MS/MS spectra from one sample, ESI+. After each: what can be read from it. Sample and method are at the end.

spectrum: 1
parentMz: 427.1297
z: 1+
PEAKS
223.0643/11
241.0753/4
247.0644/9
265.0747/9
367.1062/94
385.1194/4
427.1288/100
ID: Reads as metal adduct ion. Confidence 0.52. RT = 3.9 min

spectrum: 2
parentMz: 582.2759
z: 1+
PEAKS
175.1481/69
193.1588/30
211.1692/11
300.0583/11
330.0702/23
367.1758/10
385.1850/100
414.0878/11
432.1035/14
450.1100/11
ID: Best ion formula, uncertain: C25H44NO14+. Confidence 0.79. RT = 3.9 min.
Peaks: m/z 414.0878 C13H20NO14+ | m/z 385.1850 C19H29O8+ | m/z 211.1692 C13H23O2+ | m/z 193.1588 C13H21O+ | m/z 175.1481 C13H19+

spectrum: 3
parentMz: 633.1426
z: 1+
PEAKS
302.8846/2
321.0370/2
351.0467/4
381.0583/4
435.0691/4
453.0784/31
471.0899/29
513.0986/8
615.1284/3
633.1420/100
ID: Tentatively Lutonarin, O=c1cc(-c2ccc(O)c(O)c2)oc2cc(OC3OC(CO)C(O)C(O)C3O)c(C3OC(CO)C(O)C(O)C3O)c(O)c12 or a related isomer (C27H30O16, [M+Na]+). Likely class: Flavonoids. Confidence 0.53. RT = 3.9 min.
Peaks: m/z 633.1420 C27H30NaO16+ precursor | m/z 471.0899 C21H20NaO11+ | m/z 453.0784 C21H18NaO10+ | m/z 435.0691 C21H16NaO9+ | m/z 381.0583 C18H14NaO8+ | m/z 351.0467 C17H12NaO7+ | m/z 321.0370 C16H10NaO6+
Chance of each structure for C27H30O16 [M+Na]+: Lutonarin, O=c1cc(-c2ccc(O)c(O)c2)oc2cc(OC3OC(CO)C(O)C(O)C3O)c(C3OC(CO)C(O)C(O)C3O)c(O)c12: 0.20 | Meloside L, O=c1cc(-c2ccc(O)c(O)c2)oc2cc(O)c(C3OC(CO)C(O)C(O)C3OC3OC(CO)C(O)C(O)C3O)c(O)c12: 0.06 | 2''-O-Galactopyranosylorientin, O=c1cc(-c2ccc(O)c(O)c2)oc2c(C3OC(CO)C(O)C(O)C3OC3OC(CO)C(O)C(O)C3O)c(O)cc(O)c12: 0.04 | not listed: 0.70

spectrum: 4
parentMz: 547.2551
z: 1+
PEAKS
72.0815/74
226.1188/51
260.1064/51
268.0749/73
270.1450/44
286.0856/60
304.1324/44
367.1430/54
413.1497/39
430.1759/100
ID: Best ion formula, uncertain: C30H35N4O6+. Confidence 0.56. RT = 4.0 min.
Peaks: m/z 430.1759 C25H24N3O4+ | m/z 413.1497 C25H21N2O4+ | m/z 367.1430 C24H19N2O2+ | m/z 286.0856 C19H12NO2+ | m/z 270.1450 C12H20N3O4+ | m/z 260.1064 C18H14NO+ | m/z 226.1188 C10H16N3O3+ | m/z 72.0815 C4H10N+

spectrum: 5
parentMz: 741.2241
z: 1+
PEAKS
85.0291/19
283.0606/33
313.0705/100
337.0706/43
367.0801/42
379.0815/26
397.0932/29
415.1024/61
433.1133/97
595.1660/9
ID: Tentatively 7-O-[alpha-rhamnosyl-(1->2)-glucosyl]isovitexin, CC1OC(OC2C(Oc3cc4oc(-c5ccc(O)cc5)cc(=O)c4c(O)c3C3OC(CO)C(O)C(O)C3O)OC(CO)C(O)C2O)C(O)C(O)C1O or a related isomer (C33H40O19, [M+H]+). Likely class: Flavonoids. Confidence 0.52. RT = 4.1 min.
Peaks: m/z 595.1660 C27H31O15+ | m/z 433.1133 C21H21O10+ | m/z 415.1024 C21H19O9+ | m/z 397.0932 C21H17O8+ | m/z 379.0815 C21H15O7+ | m/z 367.0801 C20H15O7+ | m/z 337.0706 C19H13O6+ | m/z 313.0705 C17H13O6+ | m/z 283.0606 C16H11O5+ | m/z 85.0291 C4H5O2+
Chance of each structure for C33H40O19 [M+H]+: 7-O-[alpha-rhamnosyl-(1->2)-glucosyl]isovitexin, CC1OC(OC2C(Oc3cc4oc(-c5ccc(O)cc5)cc(=O)c4c(O)c3C3OC(CO)C(O)C(O)C3O)OC(CO)C(O)C2O)C(O)C(O)C1O: 0.21 | CC1OC(OCC2OC(Oc3cc4oc(-c5ccc(O)cc5)cc(=O)c4c(O)c3C3OC(CO)C(O)C(O)C3O)C(O)C(O)C2O)C(O)C(O)C1O: 0.04 | not listed: 0.75

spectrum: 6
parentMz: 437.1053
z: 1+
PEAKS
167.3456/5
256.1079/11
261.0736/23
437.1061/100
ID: Best ion formula, uncertain: C18H22NaO11+. Another ion of the same compound would help confirm this. Confidence 0.57. RT = 4.1 min.
Peaks: m/z 437.1061 C18H22NaO11+ precursor | m/z 261.0736 C12H14NaO5+ | m/z 256.1079 C14H17NaO3+•

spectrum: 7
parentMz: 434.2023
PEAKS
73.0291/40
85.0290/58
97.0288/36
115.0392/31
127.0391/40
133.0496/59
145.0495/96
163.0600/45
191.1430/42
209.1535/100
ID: Likely Phenylethyl primeveroside, OC1COC(OCC2OC(OCCc3ccccc3)C(O)C(O)C2O)C(O)C1O or a close isomer (C19H28O10, [M+NH4]+). Likely class: Organooxygen compounds. Confidence 0.85. RT = 4.1 min.
Peaks: m/z 209.1535 C13H21O2+ | m/z 191.1430 C13H19O+ | m/z 163.0600 C6H11O5+ | m/z 145.0495 C6H9O4+ | m/z 133.0496 C5H9O4+ | m/z 127.0391 C6H7O3+ | m/z 115.0392 C5H7O3+ | m/z 97.0288 C5H5O2+ | m/z 85.0290 C4H5O2+ | m/z 73.0291 C3H5O2+

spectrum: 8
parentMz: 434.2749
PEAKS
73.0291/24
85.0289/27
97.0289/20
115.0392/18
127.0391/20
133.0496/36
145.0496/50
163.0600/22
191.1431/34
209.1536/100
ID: Best ion formula, uncertain: C21H40NO8+. Confidence 0.69. RT = 4.1 min.
Peaks: m/z 209.1536 C13H21O2+ | m/z 191.1431 C13H19O+ | m/z 163.0600 C6H11O5+ | m/z 145.0496 C6H9O4+ | m/z 133.0496 C5H9O4+ | m/z 127.0391 C6H7O3+ | m/z 115.0392 C5H7O3+ | m/z 97.0289 C5H5O2+ | m/z 85.0289 C4H5O2+ | m/z 73.0291 C3H5O2+

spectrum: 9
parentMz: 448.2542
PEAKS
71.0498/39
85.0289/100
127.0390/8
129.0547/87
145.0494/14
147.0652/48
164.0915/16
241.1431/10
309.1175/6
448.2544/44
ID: Best ion formula, uncertain: C21H38NO9+. Confidence 0.80. RT = 4.3 min.
Peaks: m/z 448.2544 C21H38NO9+ precursor | m/z 309.1175 C12H21O9+ | m/z 241.1431 C13H21O4+ | m/z 164.0915 C6H14NO4+ | m/z 147.0652 C6H11O4+ | m/z 145.0494 C6H9O4+ | m/z 129.0547 C6H9O3+ | m/z 127.0390 C6H7O3+ | m/z 85.0289 C4H5O2+ | m/z 71.0498 C4H7O+

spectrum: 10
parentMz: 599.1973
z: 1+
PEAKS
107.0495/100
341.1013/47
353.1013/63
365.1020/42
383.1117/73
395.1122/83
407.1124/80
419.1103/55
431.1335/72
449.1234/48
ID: Tentatively Phloretin + C-Hex, C-Hex, O=C(CCc1ccc(O)cc1)c1c(O)c(C2OC(CO)C(O)C(O)C2O)c(O)c(C2OC(CO)C(O)C(O)C2O)c1O (C27H34O15, [M+H]+). RT = 4.4 min

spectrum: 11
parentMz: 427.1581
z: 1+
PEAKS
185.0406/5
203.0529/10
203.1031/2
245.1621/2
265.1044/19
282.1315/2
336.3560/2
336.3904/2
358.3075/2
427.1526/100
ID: Losses from the precursor: C6H10O5 to 265.1044. RT = 4.4 min

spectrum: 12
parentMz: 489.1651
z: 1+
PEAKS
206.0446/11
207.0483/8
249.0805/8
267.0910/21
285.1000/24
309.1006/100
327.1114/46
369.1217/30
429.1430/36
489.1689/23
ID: Losses from the precursor: C2H4O2 to 429.1430, C6H10O5 to 327.1114, C6H12O6 to 309.1006. Ranked ion formulas (unconfirmed): C19H29N4O9S+ (97% of fragment height). RT = 4.4 min

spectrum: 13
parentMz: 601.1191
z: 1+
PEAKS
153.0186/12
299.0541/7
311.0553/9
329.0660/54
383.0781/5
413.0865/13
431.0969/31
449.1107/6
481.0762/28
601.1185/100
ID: Tentatively O=C(OC1C(c2c(O)cc(O)c3c(=O)cc(-c4ccc(O)c(O)c4)oc23)OC(CO)C(O)C1O)c1cc(O)c(O)c(O)c1 or a related isomer (C28H24O15, [M+H]+). Confidence 0.52. RT = 4.5 min.
Peaks: m/z 601.1185 C28H25O15+ precursor | m/z 481.0762 C24H17O11+ | m/z 431.0969 C21H19O10+ | m/z 413.0865 C21H17O9+ | m/z 383.0781 C20H15O8+ | m/z 329.0660 C17H13O7+ | m/z 311.0553 C17H11O6+ | m/z 299.0541 C16H11O6+ | m/z 153.0186 C7H5O4+
Chance of each structure for C28H24O15 [M+H]+: O=C(OC1C(c2c(O)cc(O)c3c(=O)cc(-c4ccc(O)c(O)c4)oc23)OC(CO)C(O)C1O)c1cc(O)c(O)c(O)c1: 0.31 | 2''-O-Galloylisoorientin, O=C(OC1C(c2c(O)cc3oc(-c4ccc(O)c(O)c4)cc(=O)c3c2O)OC(CO)C(O)C1O)c1cc(O)c(O)c(O)c1: 0.05 | not listed: 0.64

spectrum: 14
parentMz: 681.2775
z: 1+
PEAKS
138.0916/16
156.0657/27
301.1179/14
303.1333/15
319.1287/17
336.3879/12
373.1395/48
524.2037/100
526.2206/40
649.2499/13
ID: Best ion formula, uncertain: C34H41N4O11+. A better scan would help confirm this. Confidence 0.71. RT = 4.5 min.
Peaks: m/z 649.2499 C33H37N4O10+ loss of CH4O | m/z 524.2037 C27H30N3O8+ | m/z 373.1395 C19H21N2O6+ | m/z 319.1287 C16H19N2O5+ | m/z 303.1333 C16H19N2O4+ | m/z 301.1179 C16H17N2O4+ | m/z 156.0657 C7H10NO3+ | m/z 138.0916 C8H12NO+

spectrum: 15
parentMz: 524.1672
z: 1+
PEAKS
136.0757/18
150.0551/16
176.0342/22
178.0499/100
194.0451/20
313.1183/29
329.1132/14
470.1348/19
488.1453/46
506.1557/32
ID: Best ion formula, uncertain: C26H26N3O9+. Confidence 0.70. RT = 4.5 min.
Peaks: m/z 506.1557 C26H24N3O8+ loss of H2O | m/z 488.1453 C26H22N3O7+ loss of 2 H2O | m/z 470.1348 C26H20N3O6+ loss of 3 H2O | m/z 329.1132 C17H17N2O5+ | m/z 313.1183 C17H17N2O4+ | m/z 194.0451 C9H8NO4+ | m/z 178.0499 C9H8NO3+ | m/z 176.0342 C9H6NO3+ | m/z 150.0551 C8H8NO2+ | m/z 136.0757 C8H10NO+

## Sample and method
Source: Cissus rotundifolia
Acquired on: Orbitrap Fusion
Setting: botanical garden, adult live plants
Material: leaf
Dataset: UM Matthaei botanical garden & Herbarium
Keywords: Plant peptides
MassIVE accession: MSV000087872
